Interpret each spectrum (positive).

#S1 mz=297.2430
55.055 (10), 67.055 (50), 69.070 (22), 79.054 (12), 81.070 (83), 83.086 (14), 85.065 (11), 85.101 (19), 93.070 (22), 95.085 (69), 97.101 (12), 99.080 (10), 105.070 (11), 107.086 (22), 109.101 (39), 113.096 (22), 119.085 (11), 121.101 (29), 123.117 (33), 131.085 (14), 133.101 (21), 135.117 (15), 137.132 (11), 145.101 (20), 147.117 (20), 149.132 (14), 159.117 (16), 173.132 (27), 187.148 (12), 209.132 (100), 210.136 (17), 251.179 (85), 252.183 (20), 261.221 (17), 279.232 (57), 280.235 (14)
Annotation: Composition C18H33O3+; not identified further. RT = 3.9 min.
Annotated peaks: 55.055 = C4H7+; 67.055 = C5H7+; 69.070 = C5H9+; 79.054 = C6H7+; 81.070 = C6H9+; 83.086 = C6H11+; 85.065 = C5H9O+; 85.101 = C6H13+; 93.070 = C7H9+; 95.085 = C7H11+; 97.101 = C7H13+; 99.080 = C6H11O+ (loss of C12H22O2); 105.070 = C8H9+ (loss of C10H24O3); 107.086 = C8H11+ (loss of C10H22O3); 109.101 = C8H13+ (loss of C10H20O3); 113.096 = C7H13O+ (loss of C11H20O2); 119.085 = C9H11+ (loss of C9H22O3); 123.117 = C9H15+ (loss of C9H18O3); 131.085 = C10H11+ (loss of C8H22O3); 133.101 = C10H13+ (loss of C8H20O3); 135.117 = C10H15+ (loss of C8H18O3); 137.132 = C10H17+ (loss of C8H16O3); 145.101 = C11H13+ (loss of C7H20O3); 147.117 = C11H15+ (loss of C7H18O3); 149.132 = C11H17+ (loss of C7H16O3); 159.117 = C12H15+ (loss of C6H18O3); 261.221 = C18H29O+ (loss of 2 H2O); 279.232 = C18H31O2+ (loss of H2O)

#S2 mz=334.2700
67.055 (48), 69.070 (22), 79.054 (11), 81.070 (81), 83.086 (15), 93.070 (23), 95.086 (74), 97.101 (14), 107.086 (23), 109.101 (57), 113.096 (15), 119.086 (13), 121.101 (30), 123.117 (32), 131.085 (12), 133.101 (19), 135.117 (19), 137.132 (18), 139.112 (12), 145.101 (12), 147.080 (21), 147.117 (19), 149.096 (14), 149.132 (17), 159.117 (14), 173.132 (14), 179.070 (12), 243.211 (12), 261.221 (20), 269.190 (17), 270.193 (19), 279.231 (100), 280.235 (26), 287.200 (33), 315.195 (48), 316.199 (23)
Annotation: Small ions: 137.132 C10H17+, 133.101 C10H13+, 131.085 C10H11+, 123.117 C9H15+, 119.086 C9H11+, 109.101 C8H13+, 107.086 C8H11+, 97.101 C7H13+, 95.086 C7H11+, 93.070 C7H9+, 83.086 C6H11+, 81.070 C6H9+, 79.054 C6H7+, 69.070 C5H9+, 67.055 C5H7+. Candidate ion formulas, none certain: C16H36N3O4+ (score 0.08, explains 81%). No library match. RT = 4.0 min

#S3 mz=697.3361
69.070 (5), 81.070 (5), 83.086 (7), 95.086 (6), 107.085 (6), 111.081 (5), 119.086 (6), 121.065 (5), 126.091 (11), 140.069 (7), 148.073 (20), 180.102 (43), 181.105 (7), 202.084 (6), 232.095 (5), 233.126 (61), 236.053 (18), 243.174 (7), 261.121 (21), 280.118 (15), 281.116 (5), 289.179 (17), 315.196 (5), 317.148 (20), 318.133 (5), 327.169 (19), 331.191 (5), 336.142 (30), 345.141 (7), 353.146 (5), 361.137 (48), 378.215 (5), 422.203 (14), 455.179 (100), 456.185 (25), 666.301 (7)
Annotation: Small ions: 119.086 C9H11+, 107.085 C8H11+, 95.086 C7H11+, 83.086 C6H11+, 81.070 C6H9+. No confident formula. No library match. RT = 4.1 min

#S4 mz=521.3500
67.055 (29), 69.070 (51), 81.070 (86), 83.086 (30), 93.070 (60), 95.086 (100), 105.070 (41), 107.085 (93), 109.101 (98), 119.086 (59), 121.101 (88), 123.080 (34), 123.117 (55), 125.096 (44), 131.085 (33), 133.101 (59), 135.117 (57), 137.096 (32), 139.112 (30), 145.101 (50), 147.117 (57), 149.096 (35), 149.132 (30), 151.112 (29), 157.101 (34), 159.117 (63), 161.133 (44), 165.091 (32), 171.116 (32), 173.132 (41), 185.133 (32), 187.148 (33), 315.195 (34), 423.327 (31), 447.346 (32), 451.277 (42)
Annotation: Tentative composition C30H49O7+. This ion alone may not settle the call. RT = 4.2 min.
Annotated peaks: 67.055 = C5H7+; 69.070 = C5H9+; 81.070 = C6H9+; 83.086 = C6H11+; 93.070 = C7H9+; 95.086 = C7H11+; 105.070 = C8H9+; 107.085 = C8H11+; 109.101 = C8H13+; 119.086 = C9H11+; 123.080 = C8H11O+; 123.117 = C9H15+; 125.096 = C8H13O+; 131.085 = C10H11+; 133.101 = C10H13+; 135.117 = C10H15+; 137.096 = C9H13O+; 139.112 = C9H15O+; 145.101 = C11H13+; 147.117 = C11H15+; 149.096 = C10H13O+; 149.132 = C11H17+; 151.112 = C10H15O+; 157.101 = C12H13+; 159.117 = C12H15+; 161.133 = C12H17+; 165.091 = C10H13O2+; 171.116 = C13H15+; 173.132 = C13H17+; 185.133 = C14H17+; 187.148 = C14H19+; 315.195 = C20H27O3+; 423.327 = C29H43O2+ (loss of CH6O5); 447.346 = C28H47O4+ (loss of C2H2O3)

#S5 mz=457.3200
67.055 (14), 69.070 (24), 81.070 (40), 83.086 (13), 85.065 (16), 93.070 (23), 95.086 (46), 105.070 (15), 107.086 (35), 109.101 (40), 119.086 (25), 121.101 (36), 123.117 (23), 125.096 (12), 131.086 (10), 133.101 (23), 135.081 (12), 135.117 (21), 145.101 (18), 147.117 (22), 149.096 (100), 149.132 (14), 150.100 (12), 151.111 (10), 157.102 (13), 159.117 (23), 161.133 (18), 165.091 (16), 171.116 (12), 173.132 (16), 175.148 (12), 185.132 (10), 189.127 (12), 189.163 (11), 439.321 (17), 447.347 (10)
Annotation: Small ions: 173.132 C13H17+, 161.133 C12H17+, 159.117 C12H15+, 157.102 C12H13+, 149.132 C11H17+, 147.117 C11H15+, 145.101 C11H13+, 135.117 C10H15+, 133.101 C10H13+, 131.086 C10H11+, 123.117 C9H15+, 119.086 C9H11+, 109.101 C8H13+, 107.086 C8H11+, 105.070 C8H9+, 95.086 C7H11+, 93.070 C7H9+, 83.086 C6H11+, 81.070 C6H9+, 69.070 C5H9+, 67.055 C5H7+. Candidate ion formulas, none certain: C31H41N2O+ (score 0.11, explains 92%). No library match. RT = 4.3 min

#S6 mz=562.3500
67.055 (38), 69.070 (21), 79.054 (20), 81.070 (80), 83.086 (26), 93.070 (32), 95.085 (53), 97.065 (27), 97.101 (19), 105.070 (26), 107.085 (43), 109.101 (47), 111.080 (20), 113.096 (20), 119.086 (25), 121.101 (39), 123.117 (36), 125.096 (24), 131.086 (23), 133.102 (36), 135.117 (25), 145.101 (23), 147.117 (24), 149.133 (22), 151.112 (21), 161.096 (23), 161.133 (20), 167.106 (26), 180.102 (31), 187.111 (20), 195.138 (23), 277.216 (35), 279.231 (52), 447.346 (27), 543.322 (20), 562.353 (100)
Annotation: Small ions: 161.133 C12H17+, 149.133 C11H17+, 147.117 C11H15+, 145.101 C11H13+, 135.117 C10H15+, 133.102 C10H13+, 131.086 C10H11+, 123.117 C9H15+, 119.086 C9H11+, 109.101 C8H13+, 107.085 C8H11+, 105.070 C8H9+, 97.101 C7H13+, 95.085 C7H11+, 93.070 C7H9+, 83.086 C6H11+, 81.070 C6H9+, 79.054 C6H7+, 69.070 C5H9+, 67.055 C5H7+. Candidate ion formulas, none certain: C28H53NO8P+ (score 0.27, explains 100%). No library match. RT = 4.4 min

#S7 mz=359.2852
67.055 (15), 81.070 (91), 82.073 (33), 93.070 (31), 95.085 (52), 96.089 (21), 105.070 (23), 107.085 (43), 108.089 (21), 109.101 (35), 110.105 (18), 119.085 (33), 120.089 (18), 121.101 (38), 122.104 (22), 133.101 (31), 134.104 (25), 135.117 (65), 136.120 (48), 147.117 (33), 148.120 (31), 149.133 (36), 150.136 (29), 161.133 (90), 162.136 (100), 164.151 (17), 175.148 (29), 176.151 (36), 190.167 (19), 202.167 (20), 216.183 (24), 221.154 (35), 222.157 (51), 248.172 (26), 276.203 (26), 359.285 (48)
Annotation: Small ions: 149.133 C11H17+, 147.117 C11H15+, 135.117 C10H15+, 133.101 C10H13+, 119.085 C9H11+, 109.101 C8H13+, 107.085 C8H11+, 105.070 C8H9+, 95.085 C7H11+, 93.070 C7H9+, 81.070 C6H9+, 67.055 C5H7+. No confident formula. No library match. RT = 4.4 min

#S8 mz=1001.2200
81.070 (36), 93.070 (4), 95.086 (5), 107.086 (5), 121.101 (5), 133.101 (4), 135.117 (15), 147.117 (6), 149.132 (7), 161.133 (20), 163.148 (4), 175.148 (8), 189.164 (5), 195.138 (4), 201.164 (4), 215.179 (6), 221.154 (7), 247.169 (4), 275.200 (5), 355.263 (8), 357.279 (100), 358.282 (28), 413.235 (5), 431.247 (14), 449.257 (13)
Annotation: Small ions: 161.133 C12H17+, 149.132 C11H17+, 147.117 C11H15+, 135.117 C10H15+, 95.086 C7H11+, 81.070 C6H9+. No confident formula. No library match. RT = 4.5 min

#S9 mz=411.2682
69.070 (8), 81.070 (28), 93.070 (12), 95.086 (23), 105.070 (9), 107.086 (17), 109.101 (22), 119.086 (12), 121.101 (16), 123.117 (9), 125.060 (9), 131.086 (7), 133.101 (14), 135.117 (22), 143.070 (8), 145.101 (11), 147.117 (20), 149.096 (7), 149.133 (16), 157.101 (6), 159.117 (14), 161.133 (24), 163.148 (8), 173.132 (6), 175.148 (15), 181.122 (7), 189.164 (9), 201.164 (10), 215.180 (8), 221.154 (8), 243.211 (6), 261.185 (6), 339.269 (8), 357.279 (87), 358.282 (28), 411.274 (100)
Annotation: Small ions: 163.148 C12H19+, 161.133 C12H17+, 159.117 C12H15+, 157.101 C12H13+, 149.133 C11H17+, 147.117 C11H15+, 145.101 C11H13+, 135.117 C10H15+, 133.101 C10H13+, 131.086 C10H11+, 123.117 C9H15+, 119.086 C9H11+, 109.101 C8H13+, 107.086 C8H11+, 105.070 C8H9+, 95.086 C7H11+, 93.070 C7H9+, 81.070 C6H9+, 69.070 C5H9+. No confident formula. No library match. RT = 4.6 min

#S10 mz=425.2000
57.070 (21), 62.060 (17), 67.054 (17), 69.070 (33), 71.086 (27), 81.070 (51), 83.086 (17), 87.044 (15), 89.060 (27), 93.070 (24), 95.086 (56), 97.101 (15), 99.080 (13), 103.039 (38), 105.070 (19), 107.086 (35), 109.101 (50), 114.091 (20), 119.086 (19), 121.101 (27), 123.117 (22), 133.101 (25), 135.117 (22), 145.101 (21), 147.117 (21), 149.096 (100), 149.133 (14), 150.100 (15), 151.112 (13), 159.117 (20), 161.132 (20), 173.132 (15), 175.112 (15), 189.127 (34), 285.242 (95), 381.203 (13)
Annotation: Small ions: 173.132 C13H17+, 161.132 C12H17+, 159.117 C12H15+, 149.133 C11H17+, 147.117 C11H15+, 145.101 C11H13+, 135.117 C10H15+, 133.101 C10H13+, 123.117 C9H15+, 119.086 C9H11+, 109.101 C8H13+, 107.086 C8H11+, 105.070 C8H9+, 103.039 C4H7O3+, 97.101 C7H13+, 95.086 C7H11+, 93.070 C7H9+, 89.060 C4H9O2+, 87.044 C4H7O2+, 83.086 C6H11+, 81.070 C6H9+, 71.086 C5H11+, 69.070 C5H9+, 67.054 C5H7+, 62.060 C2H8NO+, 57.070 C4H9+. Commonly read as 89.060 (polyethylene glycol unit), though other structures fit. No confident formula. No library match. RT = 4.8 min

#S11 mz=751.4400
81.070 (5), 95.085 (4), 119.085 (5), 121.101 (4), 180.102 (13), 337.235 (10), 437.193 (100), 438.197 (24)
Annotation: C42H64NaO10+; most likely C21H32O5 as [2M+Na]+. No structure assigned. This ion alone may not settle the call. RT = 4.9 min.
Annotated peaks: 81.070 = C6H9+; 95.085 = C7H11+; 119.085 = C9H11+

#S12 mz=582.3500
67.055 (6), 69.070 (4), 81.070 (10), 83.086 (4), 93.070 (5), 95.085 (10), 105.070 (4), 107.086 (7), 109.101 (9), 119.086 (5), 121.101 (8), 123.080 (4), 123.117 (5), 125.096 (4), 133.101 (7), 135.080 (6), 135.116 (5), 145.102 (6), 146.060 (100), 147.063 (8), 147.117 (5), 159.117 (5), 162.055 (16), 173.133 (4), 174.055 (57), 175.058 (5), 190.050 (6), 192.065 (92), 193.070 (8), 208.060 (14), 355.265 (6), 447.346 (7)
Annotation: Small ions: 159.117 C12H15+, 145.102 C11H13+, 135.116 C10H15+, 133.101 C10H13+, 119.086 C9H11+, 109.101 C8H13+, 107.086 C8H11+, 95.085 C7H11+, 93.070 C7H9+, 81.070 C6H9+, 67.055 C5H7+. No confident formula. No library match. RT = 4.9 min

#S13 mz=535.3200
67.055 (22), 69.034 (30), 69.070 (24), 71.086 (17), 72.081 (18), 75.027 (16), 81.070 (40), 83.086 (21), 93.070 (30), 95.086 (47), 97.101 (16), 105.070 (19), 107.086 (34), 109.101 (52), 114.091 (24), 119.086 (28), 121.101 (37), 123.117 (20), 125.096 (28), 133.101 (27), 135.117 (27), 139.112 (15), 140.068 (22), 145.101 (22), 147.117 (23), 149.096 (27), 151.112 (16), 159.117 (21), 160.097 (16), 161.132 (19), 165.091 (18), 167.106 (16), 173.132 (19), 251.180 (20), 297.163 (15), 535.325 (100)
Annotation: Small ions: 161.132 C12H17+, 159.117 C12H15+, 147.117 C11H15+, 145.101 C11H13+, 135.117 C10H15+, 133.101 C10H13+, 123.117 C9H15+, 119.086 C9H11+, 109.101 C8H13+, 107.086 C8H11+, 105.070 C8H9+, 97.101 C7H13+, 95.086 C7H11+, 93.070 C7H9+, 83.086 C6H11+, 81.070 C6H9+, 72.081 C4H10N+, 71.086 C5H11+, 69.070 C5H9+, 67.055 C5H7+. No confident formula. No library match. RT = 4.9 min

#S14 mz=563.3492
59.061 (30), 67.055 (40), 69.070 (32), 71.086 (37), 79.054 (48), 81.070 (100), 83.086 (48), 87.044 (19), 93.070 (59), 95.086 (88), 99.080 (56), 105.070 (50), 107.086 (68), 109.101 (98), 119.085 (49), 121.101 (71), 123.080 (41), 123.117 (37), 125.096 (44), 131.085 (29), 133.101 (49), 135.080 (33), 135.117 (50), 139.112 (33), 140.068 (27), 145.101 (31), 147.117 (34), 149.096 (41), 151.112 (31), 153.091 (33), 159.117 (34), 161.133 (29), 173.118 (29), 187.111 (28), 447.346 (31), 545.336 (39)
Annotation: Candidate ion formulas, none certain: C32H52O6P+ (score 0.78, explains 100%); C34H47N2O5+ (score 0.20, explains 100%). The first would be C32H51O6P as [M+H]+. If C32H52O6P+: fragment formulas: 545.336 C32H50O5P+, 187.111 C13H15O+, 173.118 C9H17O3+, 161.133 C12H17+, 159.117 C12H15+, 153.091 C9H13O2+, 151.112 C10H15O+, 149.096 C10H13O+, 147.117 C11H15+, 145.101 C11H13+, 139.112 C9H15O+, 135.117 C10H15+, 135.080 C9H11O+, 133.101 C10H13+, 131.085 C10H11+, 125.096 C8H13O+, 123.117 C9H15+, 123.080 C8H11O+, 119.085 C9H11+, 109.101 C8H13+, 107.086 C8H11+, 105.070 C8H9+, 99.080 C6H11O+, 95.086 C7H11+, 93.070 C7H9+, 87.044 C4H7O2+, 83.086 C6H11+, 81.070 C6H9+, 79.054 C6H7+, 71.086 C5H11+, 69.070 C5H9+, 67.055 C5H7+. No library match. RT = 4.9 min

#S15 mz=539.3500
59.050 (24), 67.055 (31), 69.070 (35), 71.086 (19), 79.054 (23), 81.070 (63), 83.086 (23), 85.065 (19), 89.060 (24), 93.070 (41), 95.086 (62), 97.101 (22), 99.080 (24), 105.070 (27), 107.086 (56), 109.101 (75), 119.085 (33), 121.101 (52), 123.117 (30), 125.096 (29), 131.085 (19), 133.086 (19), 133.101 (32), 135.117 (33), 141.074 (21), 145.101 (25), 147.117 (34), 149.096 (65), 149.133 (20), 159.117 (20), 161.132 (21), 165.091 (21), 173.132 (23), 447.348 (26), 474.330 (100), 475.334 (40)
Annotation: Tentative composition C30H52O6P+. RT = 5.0 min.
Annotated peaks: 59.050 = C3H7O+; 67.055 = C5H7+; 69.070 = C5H9+; 71.086 = C5H11+; 79.054 = C6H7+; 81.070 = C6H9+; 83.086 = C6H11+; 85.065 = C5H9O+; 93.070 = C7H9+; 95.086 = C7H11+; 97.101 = C7H13+; 99.080 = C6H11O+; 105.070 = C8H9+; 107.086 = C8H11+; 109.101 = C8H13+; 119.085 = C9H11+; 123.117 = C9H15+; 125.096 = C8H13O+; 131.085 = C10H11+; 133.101 = C10H13+; 135.117 = C10H15+; 145.101 = C11H13+; 147.117 = C11H15+; 149.096 = C10H13O+; 149.133 = C11H17+; 159.117 = C12H15+; 161.132 = C12H17+; 165.091 = C10H13O2+; 173.132 = C13H17+

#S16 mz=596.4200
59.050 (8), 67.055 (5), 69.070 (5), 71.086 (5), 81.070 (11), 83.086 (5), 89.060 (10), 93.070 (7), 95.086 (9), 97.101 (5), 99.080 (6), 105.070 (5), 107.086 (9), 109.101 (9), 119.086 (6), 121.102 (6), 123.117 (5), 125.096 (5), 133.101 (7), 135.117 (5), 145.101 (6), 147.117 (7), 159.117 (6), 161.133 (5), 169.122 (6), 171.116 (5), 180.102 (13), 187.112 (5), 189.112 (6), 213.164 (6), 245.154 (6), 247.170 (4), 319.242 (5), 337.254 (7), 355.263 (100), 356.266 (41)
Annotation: Small ions: 161.133 C12H17+, 159.117 C12H15+, 147.117 C11H15+, 145.101 C11H13+, 133.101 C10H13+, 123.117 C9H15+, 119.086 C9H11+, 109.101 C8H13+, 107.086 C8H11+, 105.070 C8H9+, 95.086 C7H11+, 93.070 C7H9+, 89.060 C4H9O2+, 81.070 C6H9+, 59.050 C3H7O+. No confident formula. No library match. RT = 5.2 min

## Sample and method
Source: Rattus norvegicus
Acquired on: Q Exactive
Study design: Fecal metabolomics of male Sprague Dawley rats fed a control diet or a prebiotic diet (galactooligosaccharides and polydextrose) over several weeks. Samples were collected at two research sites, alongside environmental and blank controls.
Sample metadata: material: feces
Dataset: ONR RatStudy
Accession: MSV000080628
